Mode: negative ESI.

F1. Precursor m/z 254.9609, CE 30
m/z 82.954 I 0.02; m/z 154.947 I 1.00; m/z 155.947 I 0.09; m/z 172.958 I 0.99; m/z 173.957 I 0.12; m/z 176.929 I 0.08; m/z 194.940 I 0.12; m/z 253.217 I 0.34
Likely inorganic or metal-containing ion. The spectrum may be mixed. tR 149 s.

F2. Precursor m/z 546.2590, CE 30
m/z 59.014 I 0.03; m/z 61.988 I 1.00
Candidate ion formulas, none certain: C22H44NO12S- (score 0.82, explains 82%). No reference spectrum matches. tR 422 s.

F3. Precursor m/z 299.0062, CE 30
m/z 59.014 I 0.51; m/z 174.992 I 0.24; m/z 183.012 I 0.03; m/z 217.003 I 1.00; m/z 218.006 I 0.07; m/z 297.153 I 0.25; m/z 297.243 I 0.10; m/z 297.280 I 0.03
Fragments with one fitting formula: 59.014 C2H3O2-. Candidate ion formulas, none certain: C9H4FN4O7- (score 0.12, explains 57%). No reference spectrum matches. tR 698 s.

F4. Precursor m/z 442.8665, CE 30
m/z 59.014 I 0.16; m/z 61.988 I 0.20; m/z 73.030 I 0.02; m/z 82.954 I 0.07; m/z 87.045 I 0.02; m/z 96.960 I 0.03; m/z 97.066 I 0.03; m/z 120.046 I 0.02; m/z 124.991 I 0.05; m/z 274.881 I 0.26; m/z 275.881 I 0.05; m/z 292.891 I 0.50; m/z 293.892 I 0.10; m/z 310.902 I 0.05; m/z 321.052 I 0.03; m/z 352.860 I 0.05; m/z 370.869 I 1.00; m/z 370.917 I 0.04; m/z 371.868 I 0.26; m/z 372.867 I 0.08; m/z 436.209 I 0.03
Likely inorganic or metal-containing ion. tR 839 s.

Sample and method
Sample origin: Homo sapiens
Mass spectrometer: Thermo Q Exactive Orbitrap
Clinical group: healthy control
Treatment: placebo
Material: blood serum
Run details: chromatography: Reversed phase; ACQUITY UPLC BEH C18 (50 x 2.1 mm, 1.7 µm); sample source: Blood serum
Study: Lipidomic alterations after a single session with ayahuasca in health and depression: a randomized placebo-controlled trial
